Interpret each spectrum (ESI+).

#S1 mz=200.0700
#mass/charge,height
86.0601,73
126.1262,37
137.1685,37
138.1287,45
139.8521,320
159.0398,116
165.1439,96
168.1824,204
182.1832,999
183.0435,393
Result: Mass differences fit NH3 to 183.0435. Small ions: 86.0601 C4H8NO+. RT = 160 s

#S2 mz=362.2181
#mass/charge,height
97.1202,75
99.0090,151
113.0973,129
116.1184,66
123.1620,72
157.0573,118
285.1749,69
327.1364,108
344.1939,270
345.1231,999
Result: Small ions: 116.1184 C5H14N3+, 113.0973 C7H13O+, 99.0090 C4H3O3+. RT = 329 s

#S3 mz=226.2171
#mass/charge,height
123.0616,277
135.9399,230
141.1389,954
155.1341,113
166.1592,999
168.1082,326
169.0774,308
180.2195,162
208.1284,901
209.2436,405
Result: Small ions: 166.1592 C11H20N+. RT = 1245 s

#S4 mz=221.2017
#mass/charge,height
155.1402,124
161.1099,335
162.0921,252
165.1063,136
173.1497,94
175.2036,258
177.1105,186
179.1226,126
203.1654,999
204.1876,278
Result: Best ion formula, uncertain: C14H25N2+. RT = 1712 s

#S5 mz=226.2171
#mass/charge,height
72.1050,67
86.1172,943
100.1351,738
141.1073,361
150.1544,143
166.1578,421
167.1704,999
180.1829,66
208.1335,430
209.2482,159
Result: Best ion formula, uncertain: C14H28NO+. A better scan would help confirm this. Some main peaks are unassigned, so the spectrum may be mixed. RT = 1099 s

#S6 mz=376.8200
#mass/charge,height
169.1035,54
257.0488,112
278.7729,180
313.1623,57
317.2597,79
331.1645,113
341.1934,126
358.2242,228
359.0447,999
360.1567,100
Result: Likely inorganic or metal-containing ion. A better scan would help confirm this. (p = 0.78). RT = 136 s

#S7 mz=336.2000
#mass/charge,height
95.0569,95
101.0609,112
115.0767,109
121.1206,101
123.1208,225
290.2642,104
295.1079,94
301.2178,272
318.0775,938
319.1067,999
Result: Small ions: 115.0767 C6H11O2+, 101.0609 C5H9O2+. RT = 342 s

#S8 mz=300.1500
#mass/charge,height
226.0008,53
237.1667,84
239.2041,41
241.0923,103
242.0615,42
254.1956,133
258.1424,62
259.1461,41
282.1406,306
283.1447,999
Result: Mass differences fit H2O to 282.1406. RT = 661 s

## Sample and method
MS platform: LTQ Velos ETD
Run type: blank
Method: LC-MS/MS lipidomics, positive mode
Project: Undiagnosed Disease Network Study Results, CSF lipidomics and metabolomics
